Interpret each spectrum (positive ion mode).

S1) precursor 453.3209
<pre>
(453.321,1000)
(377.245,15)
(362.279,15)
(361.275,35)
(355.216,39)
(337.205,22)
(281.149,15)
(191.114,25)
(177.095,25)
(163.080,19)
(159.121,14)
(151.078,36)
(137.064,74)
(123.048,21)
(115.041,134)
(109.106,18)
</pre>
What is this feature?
Ion formula C24H46NaO6+; adduct and structure open. A better scan would help confirm this. Observed at 6.9 min.

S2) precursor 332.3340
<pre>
(332.333,984) precursor
(241.276,119)
(240.272,1000) C16H34N+ loss of C7H8
(92.061,58)
(91.058,738)
</pre>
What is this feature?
[M]+ of C23H42N; probably Benzyl-dimethyl-tetradecylammonium, CCCCCCCCCCCCCC[N+](C)(C)Cc1ccccc1 or a near isomer. Likely class: Benzene and substituted derivatives. A better scan would help confirm this. Estimated probability 0.86. Observed at 7.1 min.
Possible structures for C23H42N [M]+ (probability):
  Benzyl-dimethyl-tetradecylammonium, CCCCCCCCCCCCCC[N+](C)(C)Cc1ccccc1: 0.86
  something else: 0.14

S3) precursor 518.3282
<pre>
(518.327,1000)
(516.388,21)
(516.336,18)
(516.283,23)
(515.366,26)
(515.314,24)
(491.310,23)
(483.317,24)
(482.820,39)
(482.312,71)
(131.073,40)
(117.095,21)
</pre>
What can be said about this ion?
Tentative composition C26H49NO7P+. A better scan would help confirm this. Observed at 7.1 min.

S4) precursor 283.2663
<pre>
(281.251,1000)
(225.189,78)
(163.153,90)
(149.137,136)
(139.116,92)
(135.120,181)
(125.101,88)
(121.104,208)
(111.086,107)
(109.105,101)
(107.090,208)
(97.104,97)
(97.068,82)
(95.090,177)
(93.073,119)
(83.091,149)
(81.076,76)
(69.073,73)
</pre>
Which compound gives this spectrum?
Tentative composition C18H35O2+. Some main peaks are unassigned, so the spectrum may be mixed. Observed at 7.2 min.

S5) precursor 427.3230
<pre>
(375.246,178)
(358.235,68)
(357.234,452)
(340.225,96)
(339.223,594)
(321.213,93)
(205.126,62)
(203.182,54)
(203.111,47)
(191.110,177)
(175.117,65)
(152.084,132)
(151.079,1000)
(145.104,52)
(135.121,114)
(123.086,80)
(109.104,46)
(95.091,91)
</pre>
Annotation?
Tentative composition C28H43O3+. Some main peaks are unassigned, so the spectrum may be mixed. Observed at 7.2 min.

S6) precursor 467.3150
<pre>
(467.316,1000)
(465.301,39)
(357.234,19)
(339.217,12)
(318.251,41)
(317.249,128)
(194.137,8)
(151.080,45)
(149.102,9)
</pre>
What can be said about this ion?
Tentative composition C28H44NaO4+. A better scan would help confirm this. Observed at 7.2 min.

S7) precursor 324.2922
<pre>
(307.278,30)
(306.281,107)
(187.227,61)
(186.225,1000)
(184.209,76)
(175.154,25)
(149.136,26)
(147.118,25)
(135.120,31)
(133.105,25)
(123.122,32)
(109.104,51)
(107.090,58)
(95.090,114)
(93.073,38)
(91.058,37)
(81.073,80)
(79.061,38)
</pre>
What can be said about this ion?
Ion formula C20H38NO2+; adduct and structure open. Some main peaks are unassigned, so the spectrum may be mixed. Observed at 7.4 min.

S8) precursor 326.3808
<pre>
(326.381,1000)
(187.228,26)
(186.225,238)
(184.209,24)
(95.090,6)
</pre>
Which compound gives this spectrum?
Ion formula C22H48N+; adduct and structure open. A better scan would help confirm this. Observed at 7.4 min.

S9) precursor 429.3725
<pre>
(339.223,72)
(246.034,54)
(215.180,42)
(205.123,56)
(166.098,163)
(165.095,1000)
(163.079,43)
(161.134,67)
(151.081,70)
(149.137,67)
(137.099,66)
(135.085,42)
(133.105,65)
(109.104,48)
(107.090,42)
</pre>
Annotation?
Tentative composition C29H49O2+. A better scan would help confirm this. Some main peaks are unassigned, so the spectrum may be mixed. Observed at 7.5 min.

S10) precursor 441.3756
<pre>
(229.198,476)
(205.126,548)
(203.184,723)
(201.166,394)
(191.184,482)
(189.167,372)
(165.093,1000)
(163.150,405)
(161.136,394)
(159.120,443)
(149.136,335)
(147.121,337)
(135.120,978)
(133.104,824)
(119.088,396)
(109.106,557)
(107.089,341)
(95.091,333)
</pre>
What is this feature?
Ion formula C30H49O2+; adduct and structure open. A better scan would help confirm this. Some main peaks are unassigned, so the spectrum may be mixed. Observed at 7.6 min.

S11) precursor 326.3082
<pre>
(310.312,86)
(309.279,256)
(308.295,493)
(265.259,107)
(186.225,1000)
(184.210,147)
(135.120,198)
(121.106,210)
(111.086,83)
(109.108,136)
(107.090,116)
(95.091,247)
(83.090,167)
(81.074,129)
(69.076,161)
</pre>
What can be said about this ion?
Likely formula C20H39NO2 ([M+H]+, ion C20H40NO2+). Observed at 7.7 min.

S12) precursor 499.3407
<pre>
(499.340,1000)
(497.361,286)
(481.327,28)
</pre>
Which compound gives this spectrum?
Tentative composition C29H48NaO5+. A better scan would help confirm this. Observed at 8.1 min.

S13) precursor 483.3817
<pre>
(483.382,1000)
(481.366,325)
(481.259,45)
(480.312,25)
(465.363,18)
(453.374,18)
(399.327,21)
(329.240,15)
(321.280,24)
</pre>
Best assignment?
Tentative composition C30H52NaO3+. A better scan would help confirm this. Observed at 8.1 min.

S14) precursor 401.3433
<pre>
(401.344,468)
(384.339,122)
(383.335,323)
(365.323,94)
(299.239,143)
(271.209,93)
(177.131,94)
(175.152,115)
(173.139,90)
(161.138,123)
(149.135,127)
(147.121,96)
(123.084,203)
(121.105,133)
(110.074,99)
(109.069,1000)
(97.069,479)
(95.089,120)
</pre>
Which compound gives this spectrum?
Likely formula C27H44O2 ([M+H]+, ion C27H45O2+). Some main peaks are unassigned, so the spectrum may be mixed. Observed at 8.1 min.

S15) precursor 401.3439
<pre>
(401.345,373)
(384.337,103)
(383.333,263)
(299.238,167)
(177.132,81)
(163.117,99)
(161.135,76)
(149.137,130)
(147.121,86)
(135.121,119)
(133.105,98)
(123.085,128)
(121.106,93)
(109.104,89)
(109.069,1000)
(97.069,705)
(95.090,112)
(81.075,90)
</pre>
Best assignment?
Likely formula C27H44O2 ([M+H]+, ion C27H45O2+). Some main peaks are unassigned, so the spectrum may be mixed. Observed at 8.1 min.

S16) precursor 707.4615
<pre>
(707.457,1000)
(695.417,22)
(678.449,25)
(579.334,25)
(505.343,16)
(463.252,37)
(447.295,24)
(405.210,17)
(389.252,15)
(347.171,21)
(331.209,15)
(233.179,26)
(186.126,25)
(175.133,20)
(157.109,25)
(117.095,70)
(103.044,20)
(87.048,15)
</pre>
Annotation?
Tentative composition C34H68NaO13+. A better scan would help confirm this. Observed at 8.2 min.

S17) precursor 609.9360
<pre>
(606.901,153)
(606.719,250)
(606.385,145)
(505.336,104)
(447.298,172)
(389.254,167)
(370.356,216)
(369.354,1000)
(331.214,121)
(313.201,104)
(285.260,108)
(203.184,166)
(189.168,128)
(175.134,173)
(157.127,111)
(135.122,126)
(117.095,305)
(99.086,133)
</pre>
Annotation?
No annotation. Observed at 8.4 min.

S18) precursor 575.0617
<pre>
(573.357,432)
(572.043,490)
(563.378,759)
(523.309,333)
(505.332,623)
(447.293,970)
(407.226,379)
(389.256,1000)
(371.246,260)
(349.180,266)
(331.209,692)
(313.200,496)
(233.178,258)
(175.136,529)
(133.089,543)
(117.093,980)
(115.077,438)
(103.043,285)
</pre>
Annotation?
No confident match or formula. Observed at 8.7 min.

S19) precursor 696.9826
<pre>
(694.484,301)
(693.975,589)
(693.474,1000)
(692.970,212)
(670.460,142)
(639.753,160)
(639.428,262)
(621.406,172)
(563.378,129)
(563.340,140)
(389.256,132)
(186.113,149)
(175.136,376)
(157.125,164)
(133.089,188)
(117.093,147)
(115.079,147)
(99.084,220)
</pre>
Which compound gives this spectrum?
No annotation. Observed at 8.7 min.

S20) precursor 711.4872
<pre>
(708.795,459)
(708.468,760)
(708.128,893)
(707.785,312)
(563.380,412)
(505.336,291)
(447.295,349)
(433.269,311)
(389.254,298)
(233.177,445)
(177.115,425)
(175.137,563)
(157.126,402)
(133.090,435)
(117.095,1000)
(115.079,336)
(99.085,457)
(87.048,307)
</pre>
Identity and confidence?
No confident match or formula. Observed at 9.3 min.

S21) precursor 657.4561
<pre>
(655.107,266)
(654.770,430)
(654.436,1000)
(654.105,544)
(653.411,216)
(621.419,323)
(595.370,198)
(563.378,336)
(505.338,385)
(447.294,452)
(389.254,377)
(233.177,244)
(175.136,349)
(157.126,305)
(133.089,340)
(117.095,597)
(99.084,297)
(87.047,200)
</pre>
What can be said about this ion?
Tentative composition C34H66NaO10+. The call may need more than this one scan. Some main peaks are unassigned, so the spectrum may be mixed. Observed at 9.5 min.

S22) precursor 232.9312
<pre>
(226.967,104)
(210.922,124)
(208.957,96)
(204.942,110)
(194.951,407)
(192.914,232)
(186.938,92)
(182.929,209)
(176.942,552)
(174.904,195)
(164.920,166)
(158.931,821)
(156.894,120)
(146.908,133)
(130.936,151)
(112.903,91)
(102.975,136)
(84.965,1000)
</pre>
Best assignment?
Reads as inorganic or metal-containing ion. Estimated probability 0.80. Observed at 12.5 min.

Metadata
Instrument: impact
Run type: pooled QC
Method: LC-MS C18 positive ESI, maXis Impact
Accession: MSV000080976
